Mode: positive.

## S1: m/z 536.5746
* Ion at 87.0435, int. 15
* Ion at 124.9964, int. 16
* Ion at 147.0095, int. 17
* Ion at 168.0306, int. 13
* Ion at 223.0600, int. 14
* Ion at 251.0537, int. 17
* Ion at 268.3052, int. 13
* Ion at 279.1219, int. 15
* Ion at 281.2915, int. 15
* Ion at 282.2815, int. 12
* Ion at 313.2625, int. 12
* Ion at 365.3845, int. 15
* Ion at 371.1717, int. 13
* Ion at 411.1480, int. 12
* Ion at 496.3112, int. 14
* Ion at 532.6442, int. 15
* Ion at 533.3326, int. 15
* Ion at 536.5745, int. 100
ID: Tentative composition C36H74NO+. This scan alone may not settle the call. Much of the strong signal is not assigned to this ion. Retention time: 581 s.

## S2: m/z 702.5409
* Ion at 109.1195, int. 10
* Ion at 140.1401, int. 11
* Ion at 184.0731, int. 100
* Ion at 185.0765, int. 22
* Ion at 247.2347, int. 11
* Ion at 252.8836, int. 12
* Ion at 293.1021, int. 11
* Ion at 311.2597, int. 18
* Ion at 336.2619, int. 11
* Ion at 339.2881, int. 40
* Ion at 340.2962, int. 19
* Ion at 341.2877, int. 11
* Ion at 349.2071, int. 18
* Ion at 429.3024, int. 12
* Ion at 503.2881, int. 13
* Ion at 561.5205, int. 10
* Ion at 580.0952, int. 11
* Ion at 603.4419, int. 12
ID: Mass differences fit C2H8NO4P to 561.5205. Tentative composition C39H77NO7P+. Class: Glycerophospholipids. Estimated probability 0.57. Retention time: 508 s.

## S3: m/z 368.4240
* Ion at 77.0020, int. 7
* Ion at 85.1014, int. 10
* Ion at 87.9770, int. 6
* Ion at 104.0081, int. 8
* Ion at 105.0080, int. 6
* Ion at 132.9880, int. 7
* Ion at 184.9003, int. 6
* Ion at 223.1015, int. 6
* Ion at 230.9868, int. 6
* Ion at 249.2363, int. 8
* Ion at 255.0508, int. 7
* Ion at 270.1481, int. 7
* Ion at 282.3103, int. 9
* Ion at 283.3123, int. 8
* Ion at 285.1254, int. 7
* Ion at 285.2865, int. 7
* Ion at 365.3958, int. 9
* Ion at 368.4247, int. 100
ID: Tentative composition C25H54N+. Retention time: 644 s.

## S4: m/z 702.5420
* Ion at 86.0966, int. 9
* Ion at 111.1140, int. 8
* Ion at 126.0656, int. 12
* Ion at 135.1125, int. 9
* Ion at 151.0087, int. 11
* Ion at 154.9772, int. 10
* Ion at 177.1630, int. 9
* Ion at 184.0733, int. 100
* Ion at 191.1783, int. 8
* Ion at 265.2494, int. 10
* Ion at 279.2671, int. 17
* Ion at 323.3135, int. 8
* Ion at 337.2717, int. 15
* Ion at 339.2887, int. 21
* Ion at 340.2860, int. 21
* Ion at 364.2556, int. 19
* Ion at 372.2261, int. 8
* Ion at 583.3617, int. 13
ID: Tentative composition C39H77NO7P+. Class: Glycerophospholipids. Estimated probability 0.81. Retention time: 539 s.

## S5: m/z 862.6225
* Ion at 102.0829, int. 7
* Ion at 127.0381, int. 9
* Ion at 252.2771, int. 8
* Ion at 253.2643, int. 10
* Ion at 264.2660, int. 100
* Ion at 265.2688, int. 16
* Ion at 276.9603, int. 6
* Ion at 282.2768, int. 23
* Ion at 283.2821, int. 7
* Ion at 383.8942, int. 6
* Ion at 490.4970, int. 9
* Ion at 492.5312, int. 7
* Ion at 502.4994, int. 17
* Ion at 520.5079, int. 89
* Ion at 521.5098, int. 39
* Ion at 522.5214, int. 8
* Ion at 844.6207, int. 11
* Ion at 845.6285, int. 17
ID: Ion formula C46H88NO13+; adduct and structure open. This scan alone may not settle the call. Retention time: 624 s.

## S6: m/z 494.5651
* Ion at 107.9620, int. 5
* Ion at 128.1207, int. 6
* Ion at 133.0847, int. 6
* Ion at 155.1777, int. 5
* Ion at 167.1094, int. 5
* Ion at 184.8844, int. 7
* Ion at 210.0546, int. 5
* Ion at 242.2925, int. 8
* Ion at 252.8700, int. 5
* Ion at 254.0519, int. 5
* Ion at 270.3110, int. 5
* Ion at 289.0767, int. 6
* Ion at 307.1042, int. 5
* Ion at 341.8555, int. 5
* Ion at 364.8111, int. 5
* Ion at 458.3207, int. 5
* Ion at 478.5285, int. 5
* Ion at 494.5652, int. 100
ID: Tentative composition C34H72N+. Retention time: 625 s.

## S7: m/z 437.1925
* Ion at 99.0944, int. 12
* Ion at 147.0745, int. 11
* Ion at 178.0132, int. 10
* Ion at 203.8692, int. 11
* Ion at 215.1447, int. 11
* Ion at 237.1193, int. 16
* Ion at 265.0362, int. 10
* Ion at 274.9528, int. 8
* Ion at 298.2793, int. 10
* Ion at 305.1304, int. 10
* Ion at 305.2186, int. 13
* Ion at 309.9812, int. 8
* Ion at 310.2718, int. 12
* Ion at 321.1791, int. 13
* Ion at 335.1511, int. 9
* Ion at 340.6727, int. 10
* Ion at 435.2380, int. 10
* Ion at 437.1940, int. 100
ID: Tentative composition C24H30NaO6+. This scan alone may not settle the call. Much of the strong signal is not assigned to this ion. Retention time: 350 s.

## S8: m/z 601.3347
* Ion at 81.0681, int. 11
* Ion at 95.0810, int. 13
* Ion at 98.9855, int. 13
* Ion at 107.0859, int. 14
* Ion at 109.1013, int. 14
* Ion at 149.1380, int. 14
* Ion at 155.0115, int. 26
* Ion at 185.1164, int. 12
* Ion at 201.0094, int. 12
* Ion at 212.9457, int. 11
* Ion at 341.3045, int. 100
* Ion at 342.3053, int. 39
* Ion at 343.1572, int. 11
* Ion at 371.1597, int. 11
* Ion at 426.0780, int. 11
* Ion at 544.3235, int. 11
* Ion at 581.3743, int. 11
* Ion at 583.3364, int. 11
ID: A weak lead: LPI 18:0, C27H53O12P, [M+H]+. Estimated probability 0.57. Retention time: 429 s.

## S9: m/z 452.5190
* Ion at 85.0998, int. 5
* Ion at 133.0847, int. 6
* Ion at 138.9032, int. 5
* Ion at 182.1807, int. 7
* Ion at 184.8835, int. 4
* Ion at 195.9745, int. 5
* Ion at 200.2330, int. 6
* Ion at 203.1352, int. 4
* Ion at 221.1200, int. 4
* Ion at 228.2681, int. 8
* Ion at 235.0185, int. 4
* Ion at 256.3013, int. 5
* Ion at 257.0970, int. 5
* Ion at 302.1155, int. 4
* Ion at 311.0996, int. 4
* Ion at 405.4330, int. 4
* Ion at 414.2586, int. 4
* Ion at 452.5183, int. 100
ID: Tentative composition C31H66N+. Retention time: 713 s.

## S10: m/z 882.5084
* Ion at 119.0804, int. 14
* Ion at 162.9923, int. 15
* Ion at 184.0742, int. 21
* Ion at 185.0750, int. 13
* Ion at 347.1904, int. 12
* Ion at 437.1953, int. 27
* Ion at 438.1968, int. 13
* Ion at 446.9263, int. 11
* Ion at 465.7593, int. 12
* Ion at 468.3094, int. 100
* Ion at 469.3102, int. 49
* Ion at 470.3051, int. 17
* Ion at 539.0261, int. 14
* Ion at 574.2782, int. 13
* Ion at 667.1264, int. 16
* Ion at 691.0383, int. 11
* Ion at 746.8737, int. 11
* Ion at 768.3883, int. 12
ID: Low-mass fragments fit 119.0804 C4H11N2O2+. No formula scored well. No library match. Retention time: 361 s.

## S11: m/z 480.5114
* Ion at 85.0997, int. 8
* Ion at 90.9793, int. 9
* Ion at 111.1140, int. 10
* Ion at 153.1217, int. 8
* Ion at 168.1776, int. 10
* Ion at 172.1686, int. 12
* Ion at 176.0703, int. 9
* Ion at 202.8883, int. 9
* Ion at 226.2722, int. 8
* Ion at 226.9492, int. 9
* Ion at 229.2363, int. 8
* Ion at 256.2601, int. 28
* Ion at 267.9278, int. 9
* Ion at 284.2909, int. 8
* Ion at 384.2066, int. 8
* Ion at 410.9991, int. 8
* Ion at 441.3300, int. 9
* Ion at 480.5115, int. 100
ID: Tentative composition C32H66NO+. This scan alone may not settle the call. Retention time: 699 s.

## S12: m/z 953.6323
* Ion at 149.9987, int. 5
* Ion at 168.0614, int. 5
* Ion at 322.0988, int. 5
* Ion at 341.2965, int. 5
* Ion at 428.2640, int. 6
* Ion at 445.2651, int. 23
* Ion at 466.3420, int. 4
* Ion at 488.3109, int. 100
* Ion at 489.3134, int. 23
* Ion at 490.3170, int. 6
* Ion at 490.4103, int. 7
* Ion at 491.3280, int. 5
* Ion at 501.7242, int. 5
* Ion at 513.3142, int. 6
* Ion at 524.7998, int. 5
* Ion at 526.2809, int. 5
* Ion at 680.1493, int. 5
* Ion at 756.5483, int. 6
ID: Tentative composition C46H96N2NaO12P2+. Another ion of the same compound would help confirm this. Estimated probability 0.84. Retention time: 453 s.

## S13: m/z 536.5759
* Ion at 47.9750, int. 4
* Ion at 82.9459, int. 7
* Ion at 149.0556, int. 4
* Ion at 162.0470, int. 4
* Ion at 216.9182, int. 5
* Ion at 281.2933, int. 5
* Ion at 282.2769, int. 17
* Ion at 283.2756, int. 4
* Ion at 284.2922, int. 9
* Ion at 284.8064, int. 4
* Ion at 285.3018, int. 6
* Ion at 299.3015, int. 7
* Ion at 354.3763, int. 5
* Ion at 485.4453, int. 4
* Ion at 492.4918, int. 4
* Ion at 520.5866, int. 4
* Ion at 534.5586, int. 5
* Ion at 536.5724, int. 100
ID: Tentative composition C36H74NO+. Retention time: 671 s.

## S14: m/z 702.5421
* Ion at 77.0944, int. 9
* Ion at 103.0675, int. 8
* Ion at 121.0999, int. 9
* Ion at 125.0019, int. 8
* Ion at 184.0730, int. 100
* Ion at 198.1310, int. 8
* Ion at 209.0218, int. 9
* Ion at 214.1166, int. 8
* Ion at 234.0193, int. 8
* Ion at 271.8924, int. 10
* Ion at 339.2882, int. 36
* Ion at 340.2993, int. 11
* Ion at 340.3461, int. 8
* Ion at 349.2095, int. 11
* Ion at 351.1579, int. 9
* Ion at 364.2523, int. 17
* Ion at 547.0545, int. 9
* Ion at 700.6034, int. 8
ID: Tentative composition C39H77NO7P+. Class: Glycerophospholipids. Estimated probability 0.81. Retention time: 510 s.

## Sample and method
Species: Homo sapiens
Instrument: maXis
Preparation in this study: Sputum thawed, extracted with ethyl acetate/methanol or ethanol, diluted in methanol with ampicillin standard; UPLC Kinetex C18 column, 0.1% formic acid water/acetonitrile gradient, Bruker maXis impact qTOF.
Material: sputum
Method: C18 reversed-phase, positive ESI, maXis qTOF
Title: Cross Sectional CF Sputum Samples
